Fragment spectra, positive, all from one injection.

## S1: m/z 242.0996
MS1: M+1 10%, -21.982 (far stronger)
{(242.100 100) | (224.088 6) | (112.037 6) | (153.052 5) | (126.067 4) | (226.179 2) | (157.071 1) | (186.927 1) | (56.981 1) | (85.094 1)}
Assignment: Composition C9H17NNaO5+; not identified further. This ion alone may not settle the call. Observed at 357 s.

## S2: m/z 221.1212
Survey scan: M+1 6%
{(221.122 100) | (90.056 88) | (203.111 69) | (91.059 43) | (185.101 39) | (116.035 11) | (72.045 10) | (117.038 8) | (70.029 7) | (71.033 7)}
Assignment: Composition C9H18NO5+; not identified further. What was isolated is the M+1 isotope of that ion. Observed at 359 s.

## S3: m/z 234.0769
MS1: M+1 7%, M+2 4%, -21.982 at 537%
{(234.077 100) (C7H17NNaO4S+ (precursor)) | (144.993 79) (C3H6NaO3S+ (loss of C4H11NO)) | (112.074 20) (C4H11NNaO+ (loss of C3H6O3S)) | (214.823 18) | (214.848 6)}
Assignment: Tentative composition C7H17NNaO4S+. Confidence 0.80. Observed at 381 s.
Possible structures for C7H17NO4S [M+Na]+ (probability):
C[N+](C)(CCO)CCCS(=O)(=O)[O-]: 0.22
none of these: 0.78

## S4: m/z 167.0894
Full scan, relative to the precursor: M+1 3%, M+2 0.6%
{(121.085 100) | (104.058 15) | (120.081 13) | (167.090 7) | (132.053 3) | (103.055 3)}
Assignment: Precursor loses CH2O2 to 121.085. Formula: undetermined. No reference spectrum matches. Observed at 396 s.

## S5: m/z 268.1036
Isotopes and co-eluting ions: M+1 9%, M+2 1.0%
{(136.062 100) (C5H6N5+ protonated adenine) | (268.104 62) (C10H14N5O4+ (precursor))}
Assignment: [M+H]+ of C10H13N5O4, probably Adenosine, Nc1ncnc2c1ncn2C1OC(CO)C(O)C1O. Confidence 0.84. Observed at 402 s.
Possible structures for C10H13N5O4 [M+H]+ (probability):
Adenosine, Nc1ncnc2c1ncn2C1OC(CO)C(O)C1O: 0.84
none of these: 0.16

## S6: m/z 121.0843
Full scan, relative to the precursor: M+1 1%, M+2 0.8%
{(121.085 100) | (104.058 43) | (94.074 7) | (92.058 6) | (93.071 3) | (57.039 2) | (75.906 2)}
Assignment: Composition C8H10N+; not identified further. What was isolated is the M+1 isotope of that ion. Observed at 402 s.

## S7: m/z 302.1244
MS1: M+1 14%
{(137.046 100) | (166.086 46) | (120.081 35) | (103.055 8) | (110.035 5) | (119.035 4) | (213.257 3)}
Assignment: Tentative formulas, best first: C14H16N5O3+ (95% of fragment height). If right, neutral C14H15N5O3, [M+H]+. If C14H16N5O3+: assigned ions: 166.086 C9H12NO2+, 137.046 C5H5N4O+, 120.081 C8H10N+, 110.035 C4H4N3O+, 103.055 C8H7+. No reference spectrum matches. Observed at 410 s.

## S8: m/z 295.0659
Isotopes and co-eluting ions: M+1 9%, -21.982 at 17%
{(159.028 100) (C5H4N4NaO+ (loss of C5H4N4O))}
Assignment: Composition C10H8N8NaO2+; not identified further. This ion alone may not settle the call. Confidence 0.96. Observed at 411 s.

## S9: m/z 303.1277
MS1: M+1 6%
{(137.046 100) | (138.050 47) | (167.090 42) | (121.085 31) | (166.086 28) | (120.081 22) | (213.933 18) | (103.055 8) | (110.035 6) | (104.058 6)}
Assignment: Small ions: 137.046 C5H5N4O+, 120.081 C8H10N+, 110.035 C4H4N3O+, 103.055 C8H7+. Possible markers: 120.081 (phenylalanine immonium). Tentative formulas, best first: C15H19N4OS+ (57% of fragment height). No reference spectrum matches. Observed at 414 s.

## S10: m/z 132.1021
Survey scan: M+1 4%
{(86.097 100) (C5H12N+ (loss of CH2O2)) | (132.102 4) (C6H14NO2+ (precursor))}
Assignment: Likely formula C6H13NO2 ([M+H]+, ion C6H14NO2+). Class: Carboxylic acids and derivatives. Confidence 0.77. Observed at 427 s.
Possible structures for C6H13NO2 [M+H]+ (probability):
Leucine, CC(C)CC(N)C(=O)O: 0.23
Isoleucine, CCC(C)C(N)C(=O)O: 0.04
none of these: 0.73

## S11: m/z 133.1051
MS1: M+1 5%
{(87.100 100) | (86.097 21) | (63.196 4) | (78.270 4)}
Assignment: Composition C6H14NO2+; not identified further. What was isolated is the M+1 isotope of that ion. Observed at 436 s.

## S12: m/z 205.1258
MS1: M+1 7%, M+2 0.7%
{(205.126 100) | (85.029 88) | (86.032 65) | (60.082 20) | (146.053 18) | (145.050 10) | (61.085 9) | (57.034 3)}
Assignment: Composition C9H18NO4+; not identified further. What was isolated is the M+1 isotope of that ion. Confidence 0.98. Observed at 447 s.

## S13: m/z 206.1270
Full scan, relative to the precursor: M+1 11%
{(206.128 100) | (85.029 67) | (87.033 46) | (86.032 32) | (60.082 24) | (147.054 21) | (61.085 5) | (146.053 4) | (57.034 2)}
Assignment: Precursor loses C3H9N to 147.054. Small ions: 60.082 C3H10N+. Formula: undetermined. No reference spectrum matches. Observed at 454 s.

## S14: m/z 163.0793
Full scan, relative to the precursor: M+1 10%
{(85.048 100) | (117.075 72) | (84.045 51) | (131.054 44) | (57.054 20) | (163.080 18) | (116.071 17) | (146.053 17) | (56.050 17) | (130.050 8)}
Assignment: Composition C6H12NO4+; not identified further. What was isolated is the M+1 isotope of that ion. Observed at 457 s.

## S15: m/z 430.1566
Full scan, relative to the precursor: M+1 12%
{(137.046 100) (C5H5N4O+) | (211.081 25) (C7H15O7+) | (269.088 23) | (162.076 4) (C6H12NO4+)}
Assignment: Likely formula C16H23N5O9 ([M+H]+, ion C16H24N5O9+). Class: Purine nucleosides. Confidence 0.75. Observed at 460 s.
Possible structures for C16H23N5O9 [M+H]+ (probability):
NC1C(OCC2OC(n3cnc4c(=O)[nH]cnc43)C(O)C2O)OC(CO)C(O)C1O (in silico): 0.10
NC1C(OC2C(CO)OC(n3cnc4c(=O)[nH]cnc43)C2O)OC(CO)C(O)C1O (in silico): 0.04
none of these: 0.86

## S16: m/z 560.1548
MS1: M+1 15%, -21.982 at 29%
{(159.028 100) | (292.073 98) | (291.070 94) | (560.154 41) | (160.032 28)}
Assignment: Tentative composition C20H24N8NaO10+. What was isolated is the M+1 isotope of that ion. Confidence 0.90. Observed at 460 s.

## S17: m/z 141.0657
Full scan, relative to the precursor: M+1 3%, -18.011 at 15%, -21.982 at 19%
{(123.056 100) (C6H7N2O+ (loss of H2O)) | (81.045 56) (C4H5N2+ (loss of C2H4O2)) | (141.066 25) (C6H9N2O2+ (precursor)) | (95.061 24) (C5H7N2+ (loss of CH2O2)) | (68.050 3)}
Assignment: Tentatively imidazole propionate, O=C(O)CCc1c[nH]cn1 (C6H8N2O2, [M+H]+). Class: Azoles. Confidence 0.53. Observed at 466 s.
Possible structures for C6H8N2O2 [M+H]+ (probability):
imidazole propionate, O=C(O)CCc1c[nH]cn1: 0.53
2-(1,2-dihydropyrazin-2-yl)acetic acid, O=C(O)CC1C=NC=CN1: 0.05
none of these: 0.42

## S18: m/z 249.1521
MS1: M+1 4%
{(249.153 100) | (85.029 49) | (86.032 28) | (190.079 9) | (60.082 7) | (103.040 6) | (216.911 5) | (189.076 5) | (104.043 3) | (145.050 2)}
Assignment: Tentatively the lipid CAR 4:0;O (C11H21NO5, [M+H]+). What was isolated is the M+1 isotope of that ion. Confidence 0.63. Observed at 476 s.

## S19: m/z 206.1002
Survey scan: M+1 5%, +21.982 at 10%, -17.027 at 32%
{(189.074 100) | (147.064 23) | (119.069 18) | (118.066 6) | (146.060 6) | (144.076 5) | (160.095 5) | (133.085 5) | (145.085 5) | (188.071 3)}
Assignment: Likely magnesium adduct ion: MgC8H17NO2Na+. Confidence 0.74. Observed at 476 s.

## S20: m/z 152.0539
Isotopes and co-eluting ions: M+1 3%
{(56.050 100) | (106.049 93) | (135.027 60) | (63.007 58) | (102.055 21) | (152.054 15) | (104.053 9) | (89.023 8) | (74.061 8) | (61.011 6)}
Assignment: Precursor loses NH3 to 135.027, CH2O2 to 106.049. Small ions: 102.055 C4H8NO2+, 89.023 C3H5O3+. Formula: undetermined. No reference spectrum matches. Observed at 480 s.

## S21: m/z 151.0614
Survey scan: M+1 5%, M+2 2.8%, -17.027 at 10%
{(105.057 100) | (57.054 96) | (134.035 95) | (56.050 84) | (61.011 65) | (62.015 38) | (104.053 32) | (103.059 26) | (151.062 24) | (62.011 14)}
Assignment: Composition C5H12NO2S+; not identified further. What was isolated is the M+1 isotope of that ion. Observed at 482 s.

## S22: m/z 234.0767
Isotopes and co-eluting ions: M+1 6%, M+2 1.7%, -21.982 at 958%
{(234.077 100) (C7H17NNaO4S+ (precursor)) | (144.993 76) (C3H6NaO3S+ (loss of C4H11NO)) | (112.074 20) (C4H11NNaO+ (loss of C3H6O3S)) | (214.837 19) | (144.068 6) | (161.071 5) | (62.982 3) | (186.944 3) | (226.201 2) | (133.848 2)}
Assignment: Tentative composition C7H17NNaO4S+. A better scan would help confirm this. Confidence 0.89. Observed at 484 s.

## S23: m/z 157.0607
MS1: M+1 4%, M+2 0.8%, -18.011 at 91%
{(111.056 100) (C5H7N2O+ (loss of CH2O2)) | (157.061 58) (C6H9N2O3+ (precursor)) | (83.061 28) (C4H7N2+ (loss of C2H2O3)) | (82.053 25)}
Assignment: [M+H]+ of C6H8N2O3, probably O=C(O)C(O)Cc1c[nH]cn1. Confidence 0.81. Observed at 495 s.
Possible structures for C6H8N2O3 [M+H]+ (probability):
O=C(O)C(O)Cc1c[nH]cn1: 0.81
none of these: 0.19

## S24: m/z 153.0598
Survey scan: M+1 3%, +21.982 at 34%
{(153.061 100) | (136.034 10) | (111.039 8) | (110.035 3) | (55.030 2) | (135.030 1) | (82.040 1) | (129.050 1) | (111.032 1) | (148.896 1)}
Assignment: Precursor loses NH3 to 136.034. Formula: undetermined. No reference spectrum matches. Observed at 517 s.

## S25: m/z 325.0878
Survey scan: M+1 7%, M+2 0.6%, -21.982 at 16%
{(174.039 100) (C5H5N5NaO+ (loss of C5H5N5O)) | (217.932 3)}
Assignment: Tentative composition C10H10N10NaO2+. This ion alone may not settle the call. Confidence 0.90. Observed at 519 s.

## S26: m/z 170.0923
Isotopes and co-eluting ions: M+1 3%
{(124.087 100) (C6H10N3+ (loss of CH2O2)) | (170.093 46) (C7H12N3O2+ (precursor)) | (83.061 17) (C4H7N2+ (loss of C3H5NO2)) | (109.077 13) (C6H9N2+ (loss of CH3NO2)) | (96.069 6) | (97.077 6) (C5H9N2+ (loss of C2H3NO2)) | (56.050 5) (C3H6N+ (loss of C4H6N2O2))}
Assignment: [M+H]+ of C7H11N3O2, probably 1-Methyl-L-histidine, Cn1cnc(CC(N)C(=O)O)c1. Confidence 0.88. Observed at 526 s.
Possible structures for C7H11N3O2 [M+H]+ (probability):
1-Methyl-L-histidine, Cn1cnc(CC(N)C(=O)O)c1: 0.88
none of these: 0.12

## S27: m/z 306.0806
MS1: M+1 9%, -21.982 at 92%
{(174.039 100) (C5H5N5NaO+ (loss of C5H8O4)) | (306.081 76) (C10H13N5NaO5+ (precursor)) | (213.343 4)}
Assignment: Likely formula C10H13N5O5 ([M+Na]+, ion C10H13N5NaO5+). Class: Purine nucleosides. This ion alone may not settle the call. Confidence 0.93. Observed at 532 s.

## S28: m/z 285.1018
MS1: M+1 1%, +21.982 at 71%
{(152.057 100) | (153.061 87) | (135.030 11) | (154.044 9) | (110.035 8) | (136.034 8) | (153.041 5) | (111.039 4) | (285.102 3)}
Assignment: Likely formula C10H13N5O5 ([M+H]+, ion C10H14N5O5+). Class: Purine nucleosides. What was isolated is the M+1 isotope of that ion. Confidence 0.93. Observed at 540 s.

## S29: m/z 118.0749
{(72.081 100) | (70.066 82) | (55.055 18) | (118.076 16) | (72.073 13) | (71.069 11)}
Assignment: Small ions: 72.081 C4H10N+, 70.066 C4H8N+, 55.055 C4H7+. Possible markers: 70.066 (proline immonium). Formula: undetermined. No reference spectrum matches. The spectrum may be mixed. Observed at 551 s.

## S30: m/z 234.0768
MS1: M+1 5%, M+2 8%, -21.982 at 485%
{(234.077 100) (C7H17NNaO4S+ (precursor)) | (144.993 73) (C3H6NaO3S+ (loss of C4H11NO)) | (112.074 19) (C4H11NNaO+ (loss of C3H6O3S)) | (214.843 16) | (186.020 2)}
Assignment: Likely formula C7H17NO4S ([M+Na]+, ion C7H17NNaO4S+). Class: Organic sulfonic acids and derivatives. Confidence 0.86. Observed at 561 s.
Possible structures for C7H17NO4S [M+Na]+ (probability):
C[N+](C)(CCO)CCCS(=O)(=O)[O-]: 0.32
none of these: 0.68

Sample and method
Organism or sample type: Mus musculus
Instrument: Thermo Q Exactive HF hybrid Orbitrap
Sample metadata: material: Retina; treatment: vehicle (PBS); time: postnatal day 10; extract: 80% methanol; strain: C57BL/6J; method: HILIC; SeQuant ZIC-pHILIC (150 x 2.1mm, 5um); health: normal control
Title: Postnatal hyperglycemia alters amino acid profile in retinas
